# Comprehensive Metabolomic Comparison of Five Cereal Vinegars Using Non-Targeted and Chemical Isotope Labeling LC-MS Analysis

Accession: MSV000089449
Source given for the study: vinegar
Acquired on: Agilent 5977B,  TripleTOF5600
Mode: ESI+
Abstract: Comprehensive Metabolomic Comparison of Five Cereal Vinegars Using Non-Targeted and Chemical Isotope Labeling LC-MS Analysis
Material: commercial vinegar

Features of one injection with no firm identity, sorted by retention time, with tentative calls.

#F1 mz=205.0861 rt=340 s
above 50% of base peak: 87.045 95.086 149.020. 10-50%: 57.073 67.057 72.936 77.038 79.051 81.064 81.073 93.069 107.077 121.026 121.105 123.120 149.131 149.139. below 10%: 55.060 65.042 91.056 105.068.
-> Ion formula C12H13O3+; adduct and structure open. A better scan would help confirm this. Much of the strong signal is not assigned to this ion.

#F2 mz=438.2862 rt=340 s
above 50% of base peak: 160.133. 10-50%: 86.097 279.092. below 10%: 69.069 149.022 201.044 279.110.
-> Small ions: 86.097 C5H12N+. Often a marker: 86.097 (leucine or isoleucine immonium); isomers are possible. No formula scored well. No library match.

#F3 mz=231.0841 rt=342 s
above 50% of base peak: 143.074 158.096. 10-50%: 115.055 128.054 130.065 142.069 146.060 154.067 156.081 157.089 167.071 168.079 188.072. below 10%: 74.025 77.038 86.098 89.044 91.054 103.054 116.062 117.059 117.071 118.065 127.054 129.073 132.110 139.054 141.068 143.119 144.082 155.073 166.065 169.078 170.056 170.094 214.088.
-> Small ions: 156.081 C11H10N+, 115.055 C9H7+, 91.054 C7H7+. No formula scored well. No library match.

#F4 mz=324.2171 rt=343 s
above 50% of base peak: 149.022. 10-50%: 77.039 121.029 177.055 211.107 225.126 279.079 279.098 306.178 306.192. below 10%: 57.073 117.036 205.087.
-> Ion formula C18H30NO4+; adduct and structure open.

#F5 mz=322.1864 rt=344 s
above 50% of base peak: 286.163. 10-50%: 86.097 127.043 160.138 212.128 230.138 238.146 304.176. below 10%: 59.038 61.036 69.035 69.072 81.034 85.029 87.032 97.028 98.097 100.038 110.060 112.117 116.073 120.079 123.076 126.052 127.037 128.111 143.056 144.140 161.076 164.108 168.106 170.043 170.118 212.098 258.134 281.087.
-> Likely formula C14H27NO7 ([M+H]+, ion C14H28NO7+). Class: Carboxylic acids and derivatives.
Peaks: 85.029 = C4H5O2+; 86.097 = C5H12N+; 97.028 = C5H5O2+; 127.043 = C9H5N+•; 164.108 = C10H14NO+ loss of C4H14O6; 170.118 = C9H16NO2+ loss of C5H12O5; 212.128 = C11H18NO3+ loss of C3H10O4; 230.138 = C11H20NO4+ loss of C3H8O3; 238.146 = C13H20NO3+ loss of CH8O4; 304.176 = C14H26NO6+ loss of H2O
Candidates for C14H27NO7 [M+H]+, with the chance of each: CCOC(=O)C(CC(C)C)NCC(=O)C(O)C(O)C(O)CO (in silico) 0.10; other 0.90

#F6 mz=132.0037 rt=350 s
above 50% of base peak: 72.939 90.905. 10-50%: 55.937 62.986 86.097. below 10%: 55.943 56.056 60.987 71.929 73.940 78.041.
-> Likely inorganic or metal-containing ion.

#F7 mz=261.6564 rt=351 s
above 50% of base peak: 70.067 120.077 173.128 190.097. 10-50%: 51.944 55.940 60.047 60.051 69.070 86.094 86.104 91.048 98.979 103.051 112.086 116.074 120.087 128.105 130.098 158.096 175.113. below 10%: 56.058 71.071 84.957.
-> No formula scored well. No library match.

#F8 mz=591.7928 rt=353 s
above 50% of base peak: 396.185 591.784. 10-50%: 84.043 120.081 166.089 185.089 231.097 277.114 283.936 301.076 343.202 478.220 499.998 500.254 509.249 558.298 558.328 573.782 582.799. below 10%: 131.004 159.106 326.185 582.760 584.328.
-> Losses from the precursor: H2O to 573.782. Small ions: 120.081 C8H10N+. Often a marker: 120.081 (phenylalanine immonium); isomers are possible. No formula scored well. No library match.

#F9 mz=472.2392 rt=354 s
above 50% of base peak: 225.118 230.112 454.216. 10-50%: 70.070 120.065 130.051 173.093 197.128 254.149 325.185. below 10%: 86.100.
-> Ion formula probably C20H34N5O8+. This spectrum alone may not be enough to confirm it.
Peaks: 120.065 = C4H10NO3+; 130.051 = C5H8NO3+; 173.093 = C7H13N2O3+; 225.118 = C6H17N4O5+; 254.149 = C12H20N3O3+; 325.185 = C14H29O8+ loss of C6H5N5

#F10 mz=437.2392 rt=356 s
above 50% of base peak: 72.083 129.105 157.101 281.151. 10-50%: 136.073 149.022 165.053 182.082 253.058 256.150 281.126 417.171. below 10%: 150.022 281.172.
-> Likely formula C21H32N4O6 ([M+H]+, ion C21H33N4O6+).
Peaks: 157.101 = C12H13+; 165.053 = C7H7N3O2+•; 182.082 = C9H12NO3+; 253.058 = C9H9N4O5+ loss of C12H24O; 256.150 = C8H22N3O6+ loss of C13H11N; 281.126 = C12H17N4O4+ loss of C9H16O2; 281.151 = C14H21N2O4+ loss of C7H12N2O2; 281.172 = C11H25N2O6+ loss of C10H8N2
Candidates for C21H32N4O6 [M+H]+, with the chance of each: CC(C)C(NC(=O)CN)C(=O)NC(C(=O)NC(Cc1ccc(O)cc1)C(=O)O)C(C)C (in silico) 0.09; CC(C)C(N)C(=O)NCC(=O)NC(C(=O)NC(Cc1ccc(O)cc1)C(=O)O)C(C)C (in silico) 0.05; other 0.86

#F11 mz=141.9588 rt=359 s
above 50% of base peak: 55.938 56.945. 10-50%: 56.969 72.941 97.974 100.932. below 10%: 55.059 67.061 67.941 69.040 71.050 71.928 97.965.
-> Likely inorganic or metal-containing ion.

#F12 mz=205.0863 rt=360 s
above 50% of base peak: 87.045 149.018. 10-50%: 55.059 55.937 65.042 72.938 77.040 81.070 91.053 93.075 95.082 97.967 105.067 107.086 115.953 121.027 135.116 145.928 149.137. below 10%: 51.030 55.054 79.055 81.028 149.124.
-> Ion formula probably C12H13O3+. A better scan would help confirm this. Much of the strong signal is not assigned to this ion.

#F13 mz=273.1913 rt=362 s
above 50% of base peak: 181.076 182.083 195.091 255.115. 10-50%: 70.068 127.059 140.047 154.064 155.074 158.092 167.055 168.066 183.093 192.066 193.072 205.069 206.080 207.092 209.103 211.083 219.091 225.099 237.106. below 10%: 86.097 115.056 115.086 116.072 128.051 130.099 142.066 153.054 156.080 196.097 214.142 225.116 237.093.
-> Small ions: 116.072 C5H10NO2+, 115.086 C5H11N2O+. No formula scored well. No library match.

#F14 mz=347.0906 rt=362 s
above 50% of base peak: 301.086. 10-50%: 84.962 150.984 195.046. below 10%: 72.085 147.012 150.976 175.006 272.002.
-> Losses from the precursor: CH2O2 to 301.086. Formula candidates: C15H21Cl2N2O3+ (score 0.08, explains 78%). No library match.

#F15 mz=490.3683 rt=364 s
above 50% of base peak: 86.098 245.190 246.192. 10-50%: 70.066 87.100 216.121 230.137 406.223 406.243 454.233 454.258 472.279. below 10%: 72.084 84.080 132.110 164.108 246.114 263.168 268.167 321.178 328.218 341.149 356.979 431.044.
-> Small ions: 164.108 C10H14NO+, 86.098 C5H12N+, 84.080 C5H10N+, 70.066 C4H8N+. Often a marker: 86.098 (leucine or isoleucine immonium); isomers are possible. No formula scored well. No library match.

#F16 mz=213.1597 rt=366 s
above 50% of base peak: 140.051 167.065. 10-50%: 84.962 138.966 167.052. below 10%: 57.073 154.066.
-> Likely formula C11H20N2O2 ([M+H]+, ion C11H21N2O2+). Much of the strong signal is not assigned to this ion.
